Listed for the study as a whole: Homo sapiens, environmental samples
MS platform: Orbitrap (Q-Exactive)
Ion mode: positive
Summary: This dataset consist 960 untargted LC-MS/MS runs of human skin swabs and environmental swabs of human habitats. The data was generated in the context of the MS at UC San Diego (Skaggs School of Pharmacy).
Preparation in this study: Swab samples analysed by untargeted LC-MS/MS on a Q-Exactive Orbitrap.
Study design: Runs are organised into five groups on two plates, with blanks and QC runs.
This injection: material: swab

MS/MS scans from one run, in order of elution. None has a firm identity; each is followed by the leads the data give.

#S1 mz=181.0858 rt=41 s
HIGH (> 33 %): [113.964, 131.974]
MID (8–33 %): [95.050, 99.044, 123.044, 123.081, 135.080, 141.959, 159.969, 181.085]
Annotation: Tentative composition C10H13O3+. Much of the strong signal is not assigned to this ion.

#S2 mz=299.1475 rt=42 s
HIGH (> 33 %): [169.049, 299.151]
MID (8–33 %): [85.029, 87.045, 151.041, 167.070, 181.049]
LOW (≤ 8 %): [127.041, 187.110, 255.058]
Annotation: Tentative formulas, best first: C15H23O6+ (score 0.23, explains 42%). Low-mass fragments fit 87.045 C4H7O2+, 85.029 C4H5O2+.

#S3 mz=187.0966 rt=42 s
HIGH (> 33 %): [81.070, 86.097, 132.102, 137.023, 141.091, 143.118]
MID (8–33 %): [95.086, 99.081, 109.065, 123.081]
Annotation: Neutral losses: CH2O2 to 141.091. Low-mass fragments fit 141.091 C8H13O2+, 109.065 C7H9O+, 99.081 C6H11O+, 95.086 C7H11+, 81.070 C6H9+.

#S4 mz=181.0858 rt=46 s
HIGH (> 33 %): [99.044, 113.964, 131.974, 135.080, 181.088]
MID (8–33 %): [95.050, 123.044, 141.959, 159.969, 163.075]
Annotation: Tentative composition C10H13O3+. Confidence 0.67.

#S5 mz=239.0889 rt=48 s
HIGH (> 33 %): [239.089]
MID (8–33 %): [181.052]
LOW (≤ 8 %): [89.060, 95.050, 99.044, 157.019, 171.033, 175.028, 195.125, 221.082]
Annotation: Low-mass fragments fit 99.044 C5H7O2+, 95.050 C6H7O+, 89.060 C4H9O2+.

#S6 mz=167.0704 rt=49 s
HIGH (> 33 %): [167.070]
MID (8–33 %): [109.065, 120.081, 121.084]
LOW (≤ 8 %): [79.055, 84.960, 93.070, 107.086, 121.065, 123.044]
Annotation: Neutral losses: CH2O2 to 121.065, C2H2O3 to 93.070. Low-mass fragments fit 123.044 C7H7O2+, 121.065 C8H9O+, 109.065 C7H9O+, 107.086 C8H11+, 79.055 C6H7+.

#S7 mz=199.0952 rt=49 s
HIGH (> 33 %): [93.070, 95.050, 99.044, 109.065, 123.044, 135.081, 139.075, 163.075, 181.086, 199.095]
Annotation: Neutral losses: H2O to 181.086, 2 H2O to 163.075, C2H4O2 to 139.075. Low-mass fragments fit 123.044 C7H7O2+, 109.065 C7H9O+, 99.044 C5H7O2+, 95.050 C6H7O+, 93.070 C7H9+.

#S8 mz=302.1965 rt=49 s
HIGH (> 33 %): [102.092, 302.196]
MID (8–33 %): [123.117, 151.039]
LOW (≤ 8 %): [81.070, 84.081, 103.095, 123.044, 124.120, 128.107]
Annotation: [M+H]+ of C15H27NO5; best candidate, uncertain: CC1(C)CC(OC(=O)CCC(=O)O)CC(C)(C)N1CCO. Confidence 0.64.
Structure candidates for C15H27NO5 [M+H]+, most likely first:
CC1(C)CC(OC(=O)CCC(=O)O)CC(C)(C)N1CCO, p=64%
CC1(C)CC(O)CC(C)(C)N1CCOC(=O)CCC(=O)O, p=5%
CCON1C(C)(C)CC(OC(=O)CCC(=O)O)CC1(C)C, p=4%
CC(O)N1C(C)(C)CC(OC(=O)CCC(=O)O)CC1(C)C, p=3%
other, p=24%

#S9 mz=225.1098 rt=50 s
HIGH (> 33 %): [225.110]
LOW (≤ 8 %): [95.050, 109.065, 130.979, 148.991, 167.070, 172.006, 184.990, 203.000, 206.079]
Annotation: C10H18NaO4+; most likely C10H18O4 as [M+Na]+. No structure assigned.

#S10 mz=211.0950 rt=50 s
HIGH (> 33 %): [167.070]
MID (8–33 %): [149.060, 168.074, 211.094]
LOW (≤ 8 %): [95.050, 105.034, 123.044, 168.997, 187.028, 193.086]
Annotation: Tentative composition C9H16NaO4+. A better scan would help confirm this.

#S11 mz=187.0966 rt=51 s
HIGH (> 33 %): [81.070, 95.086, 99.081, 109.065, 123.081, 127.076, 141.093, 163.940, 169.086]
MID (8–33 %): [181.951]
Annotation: Neutral losses: H2O to 169.086, C2H4O2 to 127.076. Low-mass fragments fit 127.076 C7H11O2+, 109.065 C7H9O+, 99.081 C6H11O+, 95.086 C7H11+, 81.070 C6H9+.

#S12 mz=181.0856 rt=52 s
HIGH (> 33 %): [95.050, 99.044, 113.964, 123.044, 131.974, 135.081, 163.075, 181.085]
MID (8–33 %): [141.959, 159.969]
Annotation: Tentative composition C10H13O3+. Confidence 0.67.

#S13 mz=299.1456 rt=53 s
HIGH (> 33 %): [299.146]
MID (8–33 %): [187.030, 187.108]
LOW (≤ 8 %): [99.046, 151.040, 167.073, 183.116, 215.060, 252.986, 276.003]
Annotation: Tentative composition C13H24NaO6+. A better scan would help confirm this.

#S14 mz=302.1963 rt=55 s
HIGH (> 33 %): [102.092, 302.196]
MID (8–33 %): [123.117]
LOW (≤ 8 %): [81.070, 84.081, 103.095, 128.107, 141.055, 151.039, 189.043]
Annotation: [M+H]+ of C15H27NO5, probably CC1(C)CC(OC(=O)CCC(=O)O)CC(C)(C)N1CCO. Confidence 0.71.
Structure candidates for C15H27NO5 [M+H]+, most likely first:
CC1(C)CC(OC(=O)CCC(=O)O)CC(C)(C)N1CCO, p=71%
other, p=29%

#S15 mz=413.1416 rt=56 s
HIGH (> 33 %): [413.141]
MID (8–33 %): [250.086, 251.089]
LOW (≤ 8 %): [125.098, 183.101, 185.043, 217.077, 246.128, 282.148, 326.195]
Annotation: The ion is C17H26NaO10+. A better scan would help confirm this.

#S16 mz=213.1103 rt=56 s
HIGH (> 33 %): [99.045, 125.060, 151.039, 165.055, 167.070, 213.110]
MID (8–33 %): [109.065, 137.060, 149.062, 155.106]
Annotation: Tentative composition C9H18NaO4+. The call may need more than this one scan.

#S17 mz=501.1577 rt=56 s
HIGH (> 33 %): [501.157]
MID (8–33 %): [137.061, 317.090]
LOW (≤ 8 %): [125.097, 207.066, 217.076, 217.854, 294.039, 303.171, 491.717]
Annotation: The ion is C20H30NaO13+. A better scan would help confirm this.

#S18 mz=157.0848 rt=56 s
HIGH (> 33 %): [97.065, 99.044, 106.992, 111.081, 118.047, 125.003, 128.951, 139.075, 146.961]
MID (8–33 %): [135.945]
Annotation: Neutral losses: H2O to 139.075. Low-mass fragments fit 111.081 C7H11O+, 99.044 C5H7O2+, 97.065 C6H9O+.

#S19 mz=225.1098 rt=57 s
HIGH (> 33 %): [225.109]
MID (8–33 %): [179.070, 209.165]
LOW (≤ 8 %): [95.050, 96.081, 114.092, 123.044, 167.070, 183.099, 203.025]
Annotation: C10H18NaO4+; most likely C10H18O4 as [M+Na]+. No structure assigned.

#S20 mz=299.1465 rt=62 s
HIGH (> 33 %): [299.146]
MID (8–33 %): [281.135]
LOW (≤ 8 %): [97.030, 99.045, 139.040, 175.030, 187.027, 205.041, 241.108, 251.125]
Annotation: Tentative composition C13H24NaO6+.

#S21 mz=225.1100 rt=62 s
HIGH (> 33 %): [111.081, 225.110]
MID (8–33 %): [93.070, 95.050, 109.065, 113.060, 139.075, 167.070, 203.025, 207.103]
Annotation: C10H18NaO4+; most likely C10H18O4 as [M+Na]+. No structure assigned. A better scan would help confirm this. Confidence 0.70.

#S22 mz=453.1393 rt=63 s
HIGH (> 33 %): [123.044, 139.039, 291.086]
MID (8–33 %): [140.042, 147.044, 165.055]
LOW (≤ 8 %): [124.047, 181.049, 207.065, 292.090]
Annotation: [M+H]+ of C21H24O11; a weak lead is Catechin 7-O-glucopyranoside, OCC1OC(Oc2cc(O)c3c(c2)OC(c2ccc(O)c(O)c2)C(O)C3)C(O)C(O)C1O or something close to it. Confidence 0.50.
Structure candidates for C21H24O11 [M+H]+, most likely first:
Catechin 7-O-glucopyranoside, OCC1OC(Oc2cc(O)c3c(c2)OC(c2ccc(O)c(O)c2)C(O)C3)C(O)C(O)C1O, p=50%
Catechin-5-O-glucoside, OCC1OC(Oc2cc(O)cc3c2CC(O)C(c2ccc(O)c(O)c2)O3)C(O)C(O)C1O, p=17%
Catechin 4'-O-glucopyranoside, OCC1OC(Oc2ccc(C3Oc4cc(O)cc(O)c4CC3O)cc2O)C(O)C(O)C1O, p=7%
Catechin 3'-glucoside, OCC1OC(Oc2cc(C3Oc4cc(O)cc(O)c4CC3O)ccc2O)C(O)C(O)C1O, p=5%
other, p=21%

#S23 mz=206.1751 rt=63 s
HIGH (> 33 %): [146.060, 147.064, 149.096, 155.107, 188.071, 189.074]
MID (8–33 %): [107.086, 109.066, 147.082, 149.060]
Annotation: Tentative composition C10H24NO3+. Much of the strong signal is not assigned to this ion.

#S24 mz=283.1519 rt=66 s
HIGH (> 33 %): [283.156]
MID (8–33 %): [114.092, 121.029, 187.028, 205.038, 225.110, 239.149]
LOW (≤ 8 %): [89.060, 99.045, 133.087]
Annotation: Low-mass fragments fit 114.092 C6H12NO+, 89.060 C4H9O2+.

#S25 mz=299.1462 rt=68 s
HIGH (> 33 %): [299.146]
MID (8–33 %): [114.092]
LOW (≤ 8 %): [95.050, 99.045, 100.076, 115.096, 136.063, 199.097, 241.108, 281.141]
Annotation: Tentative composition C11H19N6O4+. A better scan would help confirm this. Confidence 0.75.

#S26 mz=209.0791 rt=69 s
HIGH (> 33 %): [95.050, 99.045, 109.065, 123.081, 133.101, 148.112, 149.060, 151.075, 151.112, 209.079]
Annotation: C9H14NaO4+; most likely C9H14O4 as [M+Na]+. No structure assigned. A better scan would help confirm this. Confidence 0.79.

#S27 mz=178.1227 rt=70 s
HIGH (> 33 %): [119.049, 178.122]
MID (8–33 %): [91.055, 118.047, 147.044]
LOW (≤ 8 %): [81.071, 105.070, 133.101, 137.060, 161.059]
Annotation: C11H16NO+; most likely C11H15NO as [M+H]+. No structure assigned. Confidence 0.83.

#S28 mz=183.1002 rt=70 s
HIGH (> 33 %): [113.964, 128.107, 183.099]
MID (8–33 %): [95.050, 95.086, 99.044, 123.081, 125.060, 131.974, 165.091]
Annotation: Neutral losses: H2O to 165.091. Low-mass fragments fit 125.060 C7H9O2+, 99.044 C5H7O2+, 95.086 C7H11+, 95.050 C6H7O+.

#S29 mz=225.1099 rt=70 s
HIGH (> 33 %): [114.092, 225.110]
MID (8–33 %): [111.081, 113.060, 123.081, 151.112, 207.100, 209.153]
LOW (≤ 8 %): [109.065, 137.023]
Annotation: Tentative composition C10H18NaO4+.

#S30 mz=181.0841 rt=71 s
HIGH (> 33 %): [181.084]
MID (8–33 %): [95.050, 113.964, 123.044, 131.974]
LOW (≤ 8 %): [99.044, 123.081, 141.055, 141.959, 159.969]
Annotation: Tentative composition C8H14NaO3+. The call may need more than this one scan.

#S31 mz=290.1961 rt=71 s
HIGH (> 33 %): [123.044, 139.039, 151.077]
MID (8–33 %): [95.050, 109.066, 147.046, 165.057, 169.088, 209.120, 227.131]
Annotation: Tentative composition C14H28NO5+. A better scan would help confirm this. Confidence 0.80.

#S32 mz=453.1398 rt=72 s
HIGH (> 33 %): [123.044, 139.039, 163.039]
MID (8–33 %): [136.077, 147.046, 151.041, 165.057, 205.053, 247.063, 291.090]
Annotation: C21H25O11+; most likely C21H24O11 as [M+H]+. No structure assigned. A better scan would help confirm this. Confidence 0.86.
Structure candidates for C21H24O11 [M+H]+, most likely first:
Catechin 7-O-glucopyranoside, OCC1OC(Oc2cc(O)c3c(c2)OC(c2ccc(O)c(O)c2)C(O)C3)C(O)C(O)C1O, p=16%
Catechin-5-O-glucoside, OCC1OC(Oc2cc(O)cc3c2CC(O)C(c2ccc(O)c(O)c2)O3)C(O)C(O)C1O, p=10%
Catechin 3-O-glucose, OCC1OC(OC2Cc3c(O)cc(O)cc3OC2c2ccc(O)c(O)c2)C(O)C(O)C1O, p=6%
Catechin 3'-glucoside, OCC1OC(Oc2cc(C3Oc4cc(O)cc(O)c4CC3O)ccc2O)C(O)C(O)C1O, p=4%
Catechin 4'-O-glucopyranoside, OCC1OC(Oc2ccc(C3Oc4cc(O)cc(O)c4CC3O)cc2O)C(O)C(O)C1O, p=3%
other, p=61%

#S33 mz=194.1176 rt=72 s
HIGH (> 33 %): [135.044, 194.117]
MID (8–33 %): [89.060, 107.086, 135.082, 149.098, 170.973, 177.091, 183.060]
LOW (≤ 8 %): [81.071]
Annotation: The ion is C11H16NO2+.

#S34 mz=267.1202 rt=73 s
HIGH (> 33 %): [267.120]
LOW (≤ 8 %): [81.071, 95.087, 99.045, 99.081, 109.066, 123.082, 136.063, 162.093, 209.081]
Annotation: Tentative composition C12H20NaO5+. A better scan would help confirm this.
